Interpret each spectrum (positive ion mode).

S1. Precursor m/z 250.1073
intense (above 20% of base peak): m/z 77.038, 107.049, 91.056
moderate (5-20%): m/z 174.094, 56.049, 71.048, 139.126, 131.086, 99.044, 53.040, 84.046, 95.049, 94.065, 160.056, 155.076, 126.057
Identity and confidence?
Best ion formula, uncertain: C13H16NO4+. Retention 167 s.
Assigned peaks: 56.049 C3H6N+ | 71.048 C4H7O+ | 77.038 C6H5+ | 94.065 C6H8N+ | 95.049 C6H7O+ | 99.044 C5H7O2+ | 107.049 C7H7O+ | 131.086 C10H11+

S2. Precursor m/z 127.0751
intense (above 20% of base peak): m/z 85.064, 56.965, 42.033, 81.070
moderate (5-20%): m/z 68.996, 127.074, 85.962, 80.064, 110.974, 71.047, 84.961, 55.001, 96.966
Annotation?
C7H11O2+; most likely C7H10O2 as [M+H]+. No structure assigned. Retention 167 s.
Assigned peaks: 68.996 C3HO2+ | 81.070 C6H9+ | 85.064 C5H9O+
Structure candidates for C7H10O2 [M+H]+, most likely first: CC1CC(C)C(=O)C1=O 0.17 | 3-methylbuta-1,2-dienyl acetate, CC(=O)OC=C=C(C)C 0.17 | penta-1,2-dienyl acetate, CCC=C=COC(C)=O 0.07 | other 0.59

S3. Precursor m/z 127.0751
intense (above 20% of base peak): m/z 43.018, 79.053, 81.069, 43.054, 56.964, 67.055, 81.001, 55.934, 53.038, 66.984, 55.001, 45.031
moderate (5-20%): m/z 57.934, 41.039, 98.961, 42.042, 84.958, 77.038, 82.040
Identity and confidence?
C7H11O2+; most likely C7H10O2 as [M+H]+. No structure assigned. Retention 167 s.
Assigned peaks: 41.039 C3H5+ | 43.018 C2H3O+ | 43.054 C3H7+ | 53.038 C4H5+ | 67.055 C5H7+ | 77.038 C6H5+ | 79.053 C6H7+ | 81.069 C6H9+

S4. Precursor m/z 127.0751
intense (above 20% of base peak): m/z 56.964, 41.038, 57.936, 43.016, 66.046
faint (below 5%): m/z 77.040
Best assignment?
The ion is C7H11O2+. A better scan would help confirm this. Much of the strong signal is not assigned to this ion. Retention 167 s.

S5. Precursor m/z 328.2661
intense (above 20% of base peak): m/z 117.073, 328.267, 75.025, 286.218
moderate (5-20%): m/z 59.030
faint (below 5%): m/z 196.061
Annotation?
Losses from the precursor: C3H6 to 286.218. Tentative formulas, best first: C19H38NOS+ 0.32. Retention 168 s.

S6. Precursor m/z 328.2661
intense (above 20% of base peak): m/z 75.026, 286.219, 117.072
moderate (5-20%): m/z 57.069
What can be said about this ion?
Losses from the precursor: C3H6 to 286.219. Fragments with one fitting formula: 57.069 C4H9+. Tentative formulas, best first: C19H38NOS+ 0.29. Retention 168 s.

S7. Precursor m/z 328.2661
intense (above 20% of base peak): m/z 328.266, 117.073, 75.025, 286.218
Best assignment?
Tentative formulas, best first: C19H38NOS+ 0.30. Retention 169 s.

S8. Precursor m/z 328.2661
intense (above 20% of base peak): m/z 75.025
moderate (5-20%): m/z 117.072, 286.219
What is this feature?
Losses from the precursor: C3H6 to 286.219. Tentative formulas, best first: C19H38NOS+ 0.30. Retention 169 s.

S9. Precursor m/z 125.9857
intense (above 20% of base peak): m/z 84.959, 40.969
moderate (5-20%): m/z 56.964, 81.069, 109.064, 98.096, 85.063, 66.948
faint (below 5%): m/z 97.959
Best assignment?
Reads as inorganic or metal-containing ion. Retention 169 s.

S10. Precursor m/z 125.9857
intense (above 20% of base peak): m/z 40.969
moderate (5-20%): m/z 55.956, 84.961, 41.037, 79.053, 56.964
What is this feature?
Reads as inorganic or metal-containing ion. Retention 169 s.

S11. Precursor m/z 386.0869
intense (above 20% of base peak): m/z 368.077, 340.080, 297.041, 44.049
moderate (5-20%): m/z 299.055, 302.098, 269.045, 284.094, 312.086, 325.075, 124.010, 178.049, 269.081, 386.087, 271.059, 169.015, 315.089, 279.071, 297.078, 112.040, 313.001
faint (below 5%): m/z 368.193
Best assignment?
Best ion formula, uncertain: C19H16NO8+. Retention 171 s.
Assigned peaks: 44.049 C2H6N+ | 112.040 C5H6NO2+ | 178.049 C9H8NO3+ | 269.045 C15H9O5+ | 269.081 C16H13O4+ | 271.059 C15H11O5+ | 299.055 C16H11O6+ | 312.086 C17H14NO5+ | 340.080 C18H14NO6+ | 368.077 C19H14NO7+ | 386.087 C19H16NO8+ precursor

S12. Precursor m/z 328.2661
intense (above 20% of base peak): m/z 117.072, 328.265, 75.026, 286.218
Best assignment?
Losses from the precursor: C3H6 to 286.218. Tentative formulas, best first: C19H38NOS+ 0.29. Retention 171 s.

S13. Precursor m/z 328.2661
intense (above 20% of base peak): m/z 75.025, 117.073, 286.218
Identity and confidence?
Losses from the precursor: C3H6 to 286.218. Tentative formulas, best first: C19H38NOS+ 0.32. Retention 171 s.

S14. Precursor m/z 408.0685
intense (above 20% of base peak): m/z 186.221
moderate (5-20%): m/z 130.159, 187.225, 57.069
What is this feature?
The ion is C19H15NNaO8+. Another ion of the same compound would help confirm this. Much of the strong signal is not assigned to this ion. Retention 172 s.

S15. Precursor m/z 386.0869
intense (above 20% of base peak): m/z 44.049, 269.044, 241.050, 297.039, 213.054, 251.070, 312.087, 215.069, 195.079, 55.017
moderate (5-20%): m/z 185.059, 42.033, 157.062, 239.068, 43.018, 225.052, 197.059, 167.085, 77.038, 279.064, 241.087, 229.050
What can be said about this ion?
Reads as metal adduct ion. Retention 174 s.

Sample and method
Sample origin: Penicillium atrosanguineum
Mass spectrometer: 6545 Q-TOF LC/MS
Preparation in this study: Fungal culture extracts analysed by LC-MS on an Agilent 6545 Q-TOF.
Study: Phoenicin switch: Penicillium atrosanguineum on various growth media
